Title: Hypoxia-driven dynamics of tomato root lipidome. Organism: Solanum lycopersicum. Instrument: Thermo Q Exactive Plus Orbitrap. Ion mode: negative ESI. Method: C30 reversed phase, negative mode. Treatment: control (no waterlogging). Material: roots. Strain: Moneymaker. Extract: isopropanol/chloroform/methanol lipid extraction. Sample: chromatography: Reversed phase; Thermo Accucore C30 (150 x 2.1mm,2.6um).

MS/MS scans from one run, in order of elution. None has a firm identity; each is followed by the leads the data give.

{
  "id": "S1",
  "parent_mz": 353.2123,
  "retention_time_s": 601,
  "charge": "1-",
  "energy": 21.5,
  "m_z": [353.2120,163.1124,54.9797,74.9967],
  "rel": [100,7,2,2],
  "annotation": ["C23H29O3- precursor","C11H15O-","",""]
}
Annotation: C23H29O3-; most likely C23H30O3 as [M-H]-. No structure assigned. Estimated probability 0.73.

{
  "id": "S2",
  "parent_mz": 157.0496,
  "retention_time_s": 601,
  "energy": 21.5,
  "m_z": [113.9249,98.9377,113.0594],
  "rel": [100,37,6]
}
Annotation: Likely inorganic or metal-containing ion. Estimated probability 0.80. The spectrum may be mixed.

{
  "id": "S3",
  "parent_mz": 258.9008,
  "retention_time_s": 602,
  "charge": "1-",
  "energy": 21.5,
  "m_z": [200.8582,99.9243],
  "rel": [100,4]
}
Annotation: Likely inorganic or metal-containing ion. This scan alone may not settle the call. Estimated probability 0.78.

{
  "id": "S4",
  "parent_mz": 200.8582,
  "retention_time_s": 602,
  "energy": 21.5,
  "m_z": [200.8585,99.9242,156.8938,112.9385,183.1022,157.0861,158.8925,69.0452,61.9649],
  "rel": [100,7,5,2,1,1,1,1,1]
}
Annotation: Likely inorganic or metal-containing ion. Estimated probability 0.80.

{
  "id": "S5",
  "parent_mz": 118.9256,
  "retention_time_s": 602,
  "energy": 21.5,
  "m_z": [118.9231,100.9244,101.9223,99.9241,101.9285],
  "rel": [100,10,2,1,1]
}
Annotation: Likely inorganic or metal-containing ion. Estimated probability 0.80. The spectrum may be mixed.

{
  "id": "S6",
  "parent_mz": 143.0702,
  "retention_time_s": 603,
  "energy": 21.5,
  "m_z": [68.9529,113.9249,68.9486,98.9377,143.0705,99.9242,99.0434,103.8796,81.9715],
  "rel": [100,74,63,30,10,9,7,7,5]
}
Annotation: Likely inorganic or metal-containing ion. This scan alone may not settle the call. Estimated probability 0.78. The spectrum may be mixed.

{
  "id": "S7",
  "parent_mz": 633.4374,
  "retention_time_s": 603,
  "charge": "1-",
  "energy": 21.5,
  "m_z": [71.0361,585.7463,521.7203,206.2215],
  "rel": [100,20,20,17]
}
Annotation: Ion formula probably C37H61O8-. This scan alone may not settle the call.

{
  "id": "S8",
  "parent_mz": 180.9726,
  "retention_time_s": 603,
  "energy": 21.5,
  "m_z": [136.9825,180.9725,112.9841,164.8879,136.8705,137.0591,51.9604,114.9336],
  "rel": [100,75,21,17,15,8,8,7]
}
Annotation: Likely inorganic or metal-containing ion. Estimated probability 0.80.

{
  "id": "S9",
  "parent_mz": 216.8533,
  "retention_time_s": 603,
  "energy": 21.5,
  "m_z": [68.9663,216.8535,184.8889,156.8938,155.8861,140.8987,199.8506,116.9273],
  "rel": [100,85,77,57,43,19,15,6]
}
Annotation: Likely inorganic or metal-containing ion. Estimated probability 0.80. The spectrum may be mixed.

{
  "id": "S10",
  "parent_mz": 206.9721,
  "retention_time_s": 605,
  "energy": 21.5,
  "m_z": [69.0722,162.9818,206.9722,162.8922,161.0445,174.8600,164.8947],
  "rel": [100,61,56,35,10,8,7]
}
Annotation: Likely inorganic or metal-containing ion. This scan alone may not settle the call. Estimated probability 0.78. The spectrum may be mixed.

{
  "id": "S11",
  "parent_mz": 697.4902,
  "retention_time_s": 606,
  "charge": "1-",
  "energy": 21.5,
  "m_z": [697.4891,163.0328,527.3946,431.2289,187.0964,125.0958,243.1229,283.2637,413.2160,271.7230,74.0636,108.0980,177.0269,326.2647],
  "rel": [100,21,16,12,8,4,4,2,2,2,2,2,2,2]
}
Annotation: The ion is C39H69O10-. This scan alone may not settle the call.

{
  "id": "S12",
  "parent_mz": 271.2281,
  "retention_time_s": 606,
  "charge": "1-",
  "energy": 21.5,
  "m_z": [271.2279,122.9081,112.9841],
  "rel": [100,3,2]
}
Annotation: Ion formula probably C16H31O3-. This scan alone may not settle the call.

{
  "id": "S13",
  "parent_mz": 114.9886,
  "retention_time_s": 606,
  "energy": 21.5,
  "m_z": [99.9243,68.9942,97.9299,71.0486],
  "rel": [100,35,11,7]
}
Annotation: Likely inorganic or metal-containing ion. This scan alone may not settle the call. Estimated probability 0.78. The spectrum may be mixed.

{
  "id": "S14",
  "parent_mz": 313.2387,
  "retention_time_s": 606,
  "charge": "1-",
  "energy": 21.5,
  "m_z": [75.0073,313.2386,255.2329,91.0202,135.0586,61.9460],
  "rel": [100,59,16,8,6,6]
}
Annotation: C18H33O4-; most likely C18H34O4 as [M-H]-. No structure assigned.

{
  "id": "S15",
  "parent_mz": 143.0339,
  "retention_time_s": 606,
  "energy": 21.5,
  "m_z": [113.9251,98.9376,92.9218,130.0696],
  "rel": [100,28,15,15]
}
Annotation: Likely inorganic or metal-containing ion. This scan alone may not settle the call. Estimated probability 0.78. The spectrum may be mixed.

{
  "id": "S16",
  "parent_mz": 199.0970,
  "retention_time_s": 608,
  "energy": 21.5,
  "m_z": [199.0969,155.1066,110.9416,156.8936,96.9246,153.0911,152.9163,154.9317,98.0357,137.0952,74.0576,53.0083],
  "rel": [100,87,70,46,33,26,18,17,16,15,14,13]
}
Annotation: Precursor loses CO2 to 155.1066, CH2O2 to 153.0911. No confident formula. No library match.
